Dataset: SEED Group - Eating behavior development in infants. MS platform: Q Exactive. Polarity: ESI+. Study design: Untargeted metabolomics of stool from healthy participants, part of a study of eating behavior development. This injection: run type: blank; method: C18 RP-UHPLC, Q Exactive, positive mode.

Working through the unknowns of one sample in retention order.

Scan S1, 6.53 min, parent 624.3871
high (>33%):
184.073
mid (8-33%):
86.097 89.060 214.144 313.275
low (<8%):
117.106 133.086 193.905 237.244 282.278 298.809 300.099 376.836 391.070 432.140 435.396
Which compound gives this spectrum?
Tentative composition C30H59NO10P+. Confidence 0.79.
Fragment ions: 86.097 C5H12N+; 89.060 C4H9O2+; 133.086 C6H13O3+; 184.073 C5H15NO4P+; 214.144 C11H20NO3+; 282.278 C18H36NO+; 300.099 C13H19NO5P+; 313.275 C19H37O3+

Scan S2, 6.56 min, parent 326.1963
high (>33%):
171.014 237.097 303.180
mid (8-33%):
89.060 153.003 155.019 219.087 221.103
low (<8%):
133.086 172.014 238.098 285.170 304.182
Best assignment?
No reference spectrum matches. No formula scored well. Fragments with one fitting formula: 133.086 C6H13O3+, 89.060 C4H9O2+.

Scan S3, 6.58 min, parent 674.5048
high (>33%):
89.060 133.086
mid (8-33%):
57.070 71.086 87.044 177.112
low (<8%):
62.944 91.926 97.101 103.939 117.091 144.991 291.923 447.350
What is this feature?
Tentatively CCCCCCCCCCCOCCOCCOCCOCCOCCOCCOCCOCCOCCOCCOCCO or a related isomer (C33H68O12, [M+NH4]+). Likely class: Organooxygen compounds. Confidence 0.64.
Structure candidates for C33H68O12 [M+NH4]+, most likely first: CCCCCCCCCCCOCCOCCOCCOCCOCCOCCOCCOCCOCCOCCOCCO, p=64%; something else, p=36%
Fragment ions: 57.070 C4H9+; 71.086 C5H11+; 87.044 C4H7O2+; 89.060 C4H9O2+; 97.101 C7H13+; 117.091 C6H13O2+; 133.086 C6H13O3+; 177.112 C8H17O4+

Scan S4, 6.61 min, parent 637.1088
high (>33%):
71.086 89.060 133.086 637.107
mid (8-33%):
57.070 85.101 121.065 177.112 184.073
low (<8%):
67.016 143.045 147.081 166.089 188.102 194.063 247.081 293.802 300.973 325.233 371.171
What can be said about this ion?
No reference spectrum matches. No formula scored well. Fragments with one fitting formula: 143.045 C5H7N2O3+, 133.086 C6H13O3+, 121.065 C8H9O+, 89.060 C4H9O2+, 85.101 C6H13+, 71.086 C5H11+, 57.070 C4H9+.

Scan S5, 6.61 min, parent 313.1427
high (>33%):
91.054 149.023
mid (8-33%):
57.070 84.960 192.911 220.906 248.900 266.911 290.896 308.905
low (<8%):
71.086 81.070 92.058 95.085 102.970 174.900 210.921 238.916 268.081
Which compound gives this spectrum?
[M+H]+ of C19H20O4; probably Benzyl butyl phthalate, CCCCOC(=O)c1ccccc1C(=O)OCc1ccccc1 or a near isomer. Confidence 0.90.
Structure candidates for C19H20O4 [M+H]+, most likely first: Benzyl butyl phthalate, CCCCOC(=O)c1ccccc1C(=O)OCc1ccccc1, p=90%; something else, p=10%
Fragment ions: 57.070 C4H9+; 91.054 C7H7+; 149.023 C8H5O3+

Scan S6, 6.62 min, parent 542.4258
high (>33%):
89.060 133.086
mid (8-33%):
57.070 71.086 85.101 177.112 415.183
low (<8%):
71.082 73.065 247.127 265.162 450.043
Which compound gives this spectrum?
Tentatively CCCCCCCCCCCOCCOCCOCCOCCOCCOCCOCCOCCO or a related isomer (C27H56O9, [M+NH4]+). Likely class: Organooxygen compounds. Confidence 0.58.
Structure candidates for C27H56O9 [M+NH4]+, most likely first: CCCCCCCCCCCOCCOCCOCCOCCOCCOCCOCCOCCO, p=58%; something else, p=42%
Fragment ions: 57.070 C4H9+; 71.086 C5H11+; 73.065 C4H9O+; 85.101 C6H13+; 89.060 C4H9O2+; 133.086 C6H13O3+; 177.112 C8H17O4+

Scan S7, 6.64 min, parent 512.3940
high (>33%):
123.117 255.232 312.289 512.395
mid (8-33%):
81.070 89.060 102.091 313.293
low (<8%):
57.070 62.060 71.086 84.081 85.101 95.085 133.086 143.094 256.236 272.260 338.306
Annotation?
Ion C29H54NO6+, likely [M+H]+ of C29H53NO6; structure open. Confidence 0.76.
Structure candidates for C29H53NO6 [M+H]+, most likely first: CCCCCCCCCCCCCC(=O)OCCN1C(C)(C)CC(OC(=O)CCC(=O)O)CC1(C)C (in silico), p=17%; something else, p=83%
Fragment ions: 57.070 C4H9+; 62.060 C2H8NO+; 81.070 C6H9+; 84.081 C5H10N+; 95.085 C7H11+; 102.091 C5H12NO+; 123.117 C9H15+; 255.232 C16H31O2+; 312.289 C19H38NO2+; 338.306 C21H40NO2+; 512.395 precursor

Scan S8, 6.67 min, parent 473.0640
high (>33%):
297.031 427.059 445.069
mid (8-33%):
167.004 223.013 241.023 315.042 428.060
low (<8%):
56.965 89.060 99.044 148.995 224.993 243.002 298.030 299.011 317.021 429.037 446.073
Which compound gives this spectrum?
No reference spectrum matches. No formula scored well. Neutral losses: CO to 445.069, CH2O2 to 427.059, C6H8O6 to 297.031.
